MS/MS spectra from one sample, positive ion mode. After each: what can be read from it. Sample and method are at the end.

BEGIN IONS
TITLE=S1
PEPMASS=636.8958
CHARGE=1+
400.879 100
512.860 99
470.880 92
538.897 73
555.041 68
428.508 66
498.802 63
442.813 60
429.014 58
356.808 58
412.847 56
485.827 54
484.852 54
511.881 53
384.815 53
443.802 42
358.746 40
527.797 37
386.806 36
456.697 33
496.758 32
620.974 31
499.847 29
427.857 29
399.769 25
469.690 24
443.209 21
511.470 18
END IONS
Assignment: Reads as inorganic or metal-containing ion. Confidence 0.65. Eluted at 50.8 min.

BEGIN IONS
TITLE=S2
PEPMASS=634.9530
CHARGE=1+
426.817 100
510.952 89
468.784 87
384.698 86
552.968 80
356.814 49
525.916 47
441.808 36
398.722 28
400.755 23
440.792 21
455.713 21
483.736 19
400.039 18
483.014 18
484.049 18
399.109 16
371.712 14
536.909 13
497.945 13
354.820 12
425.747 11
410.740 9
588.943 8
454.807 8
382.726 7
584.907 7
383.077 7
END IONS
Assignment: Reads as inorganic or metal-containing ion. Confidence 0.65. Eluted at 50.8 min.

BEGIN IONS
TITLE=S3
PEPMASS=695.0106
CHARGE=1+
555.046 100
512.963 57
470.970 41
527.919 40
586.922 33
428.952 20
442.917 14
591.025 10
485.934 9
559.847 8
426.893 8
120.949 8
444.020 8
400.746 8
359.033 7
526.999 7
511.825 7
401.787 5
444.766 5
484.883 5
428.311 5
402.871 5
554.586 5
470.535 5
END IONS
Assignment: Reads as inorganic or metal-containing ion. Confidence 0.65. Eluted at 50.8 min.

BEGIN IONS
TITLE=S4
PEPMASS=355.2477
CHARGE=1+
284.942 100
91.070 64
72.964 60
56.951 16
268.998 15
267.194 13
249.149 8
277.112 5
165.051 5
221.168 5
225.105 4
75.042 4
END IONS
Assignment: Reads as siloxane background ion. A better scan would help confirm this. Confidence 0.93. Eluted at 50.8 min.

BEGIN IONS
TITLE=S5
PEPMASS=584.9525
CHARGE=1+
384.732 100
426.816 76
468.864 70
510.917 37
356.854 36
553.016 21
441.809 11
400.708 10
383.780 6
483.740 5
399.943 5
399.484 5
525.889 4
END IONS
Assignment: Reads as inorganic or metal-containing ion. Confidence 0.65. Eluted at 50.8 min.

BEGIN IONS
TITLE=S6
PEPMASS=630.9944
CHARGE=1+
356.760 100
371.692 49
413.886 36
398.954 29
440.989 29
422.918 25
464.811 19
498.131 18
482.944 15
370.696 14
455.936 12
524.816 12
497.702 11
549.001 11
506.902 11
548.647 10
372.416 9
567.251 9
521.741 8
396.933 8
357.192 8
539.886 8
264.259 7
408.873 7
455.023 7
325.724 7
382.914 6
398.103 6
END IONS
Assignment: Reads as inorganic or metal-containing ion. Confidence 0.65. Eluted at 50.8 min.

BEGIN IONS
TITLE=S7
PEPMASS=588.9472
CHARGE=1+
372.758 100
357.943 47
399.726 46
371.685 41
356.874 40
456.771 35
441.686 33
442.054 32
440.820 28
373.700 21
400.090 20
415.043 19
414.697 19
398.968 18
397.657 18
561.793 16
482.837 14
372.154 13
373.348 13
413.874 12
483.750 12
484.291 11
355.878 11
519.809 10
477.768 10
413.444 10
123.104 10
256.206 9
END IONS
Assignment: Reads as inorganic or metal-containing ion. Confidence 0.65. Eluted at 50.8 min.

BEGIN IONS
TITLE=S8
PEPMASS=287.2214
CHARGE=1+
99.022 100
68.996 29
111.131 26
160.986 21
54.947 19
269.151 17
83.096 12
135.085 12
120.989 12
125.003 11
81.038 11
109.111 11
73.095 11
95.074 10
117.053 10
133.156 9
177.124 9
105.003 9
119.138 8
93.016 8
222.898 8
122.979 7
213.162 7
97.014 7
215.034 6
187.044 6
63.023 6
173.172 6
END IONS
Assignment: Best ion formula, uncertain: C16H31O4+. Eluted at 50.8 min.

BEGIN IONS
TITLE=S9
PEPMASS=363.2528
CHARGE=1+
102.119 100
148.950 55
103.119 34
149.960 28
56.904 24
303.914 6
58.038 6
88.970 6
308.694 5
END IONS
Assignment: Best ion formula, uncertain: C22H35O4+. Some main peaks are unassigned, so the spectrum may be mixed. Eluted at 50.8 min.

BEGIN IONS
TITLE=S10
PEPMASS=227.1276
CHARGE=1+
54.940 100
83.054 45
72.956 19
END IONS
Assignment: The ion is C12H19O4+. A better scan would help confirm this. Some main peaks are unassigned, so the spectrum may be mixed. Eluted at 50.8 min.

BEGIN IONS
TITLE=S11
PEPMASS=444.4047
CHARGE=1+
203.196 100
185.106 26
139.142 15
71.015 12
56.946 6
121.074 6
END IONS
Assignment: Best ion formula, uncertain: C26H54NO4+. A better scan would help confirm this. Some main peaks are unassigned, so the spectrum may be mixed. Eluted at 50.8 min.

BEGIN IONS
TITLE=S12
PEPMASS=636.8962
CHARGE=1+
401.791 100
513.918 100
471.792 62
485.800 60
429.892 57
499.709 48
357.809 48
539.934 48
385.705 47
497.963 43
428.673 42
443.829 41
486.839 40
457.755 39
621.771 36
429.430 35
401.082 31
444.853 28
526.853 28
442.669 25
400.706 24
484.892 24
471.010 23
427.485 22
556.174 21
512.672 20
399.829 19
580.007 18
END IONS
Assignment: Reads as inorganic or metal-containing ion. Confidence 0.65. Eluted at 50.8 min.

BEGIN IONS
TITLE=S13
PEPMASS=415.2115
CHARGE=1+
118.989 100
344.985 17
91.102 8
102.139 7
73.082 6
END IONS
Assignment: Best ion formula, uncertain: C24H31O6+. A better scan would help confirm this. Some main peaks are unassigned, so the spectrum may be mixed. Eluted at 50.8 min.

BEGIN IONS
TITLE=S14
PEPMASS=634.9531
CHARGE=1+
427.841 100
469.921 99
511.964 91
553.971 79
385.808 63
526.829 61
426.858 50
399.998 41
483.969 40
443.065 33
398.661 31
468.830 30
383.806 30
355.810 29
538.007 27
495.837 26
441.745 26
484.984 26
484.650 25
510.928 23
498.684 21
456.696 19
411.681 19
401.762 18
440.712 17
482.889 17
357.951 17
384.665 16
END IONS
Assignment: Reads as inorganic or metal-containing ion. Confidence 0.65. Eluted at 50.8 min.

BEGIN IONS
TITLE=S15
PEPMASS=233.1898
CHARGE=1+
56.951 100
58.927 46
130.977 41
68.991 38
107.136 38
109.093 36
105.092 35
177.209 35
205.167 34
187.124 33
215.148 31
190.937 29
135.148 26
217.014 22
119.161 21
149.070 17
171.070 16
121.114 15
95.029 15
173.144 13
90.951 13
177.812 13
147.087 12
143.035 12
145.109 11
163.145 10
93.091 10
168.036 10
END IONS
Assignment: Best ion formula, uncertain: C16H25O+. Some main peaks are unassigned, so the spectrum may be mixed. Eluted at 50.8 min.

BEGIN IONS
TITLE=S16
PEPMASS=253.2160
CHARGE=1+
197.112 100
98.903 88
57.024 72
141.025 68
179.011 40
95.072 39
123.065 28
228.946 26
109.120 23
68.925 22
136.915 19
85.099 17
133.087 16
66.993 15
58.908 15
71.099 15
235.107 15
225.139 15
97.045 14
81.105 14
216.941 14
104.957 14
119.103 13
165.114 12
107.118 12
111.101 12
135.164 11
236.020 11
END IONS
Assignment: No confident match or formula. Eluted at 50.8 min.

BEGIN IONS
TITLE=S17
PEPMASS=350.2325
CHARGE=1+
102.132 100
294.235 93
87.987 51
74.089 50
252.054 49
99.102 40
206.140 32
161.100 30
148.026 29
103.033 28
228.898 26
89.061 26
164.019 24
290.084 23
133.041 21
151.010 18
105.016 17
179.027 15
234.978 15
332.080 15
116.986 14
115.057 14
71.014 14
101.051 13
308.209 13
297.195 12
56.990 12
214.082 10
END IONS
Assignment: Best ion formula, uncertain: C20H32NO4+. Some main peaks are unassigned, so the spectrum may be mixed. Eluted at 50.8 min.

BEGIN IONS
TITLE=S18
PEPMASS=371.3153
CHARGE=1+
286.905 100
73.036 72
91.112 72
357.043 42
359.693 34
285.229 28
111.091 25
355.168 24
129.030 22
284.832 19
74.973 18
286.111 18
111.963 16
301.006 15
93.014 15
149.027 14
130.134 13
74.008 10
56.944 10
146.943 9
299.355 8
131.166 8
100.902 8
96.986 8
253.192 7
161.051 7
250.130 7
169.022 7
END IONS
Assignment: No confident match or formula. Eluted at 50.9 min.

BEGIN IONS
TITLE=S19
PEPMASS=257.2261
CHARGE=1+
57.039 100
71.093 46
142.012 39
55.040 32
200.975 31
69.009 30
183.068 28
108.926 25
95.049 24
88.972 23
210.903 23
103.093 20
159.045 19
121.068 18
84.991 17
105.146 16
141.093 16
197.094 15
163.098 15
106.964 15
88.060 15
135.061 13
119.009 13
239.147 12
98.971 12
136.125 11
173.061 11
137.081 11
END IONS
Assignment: Unknown. Eluted at 50.9 min.

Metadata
Species: Homo sapiens
MS platform: Orbitrap Eclipse
Preparation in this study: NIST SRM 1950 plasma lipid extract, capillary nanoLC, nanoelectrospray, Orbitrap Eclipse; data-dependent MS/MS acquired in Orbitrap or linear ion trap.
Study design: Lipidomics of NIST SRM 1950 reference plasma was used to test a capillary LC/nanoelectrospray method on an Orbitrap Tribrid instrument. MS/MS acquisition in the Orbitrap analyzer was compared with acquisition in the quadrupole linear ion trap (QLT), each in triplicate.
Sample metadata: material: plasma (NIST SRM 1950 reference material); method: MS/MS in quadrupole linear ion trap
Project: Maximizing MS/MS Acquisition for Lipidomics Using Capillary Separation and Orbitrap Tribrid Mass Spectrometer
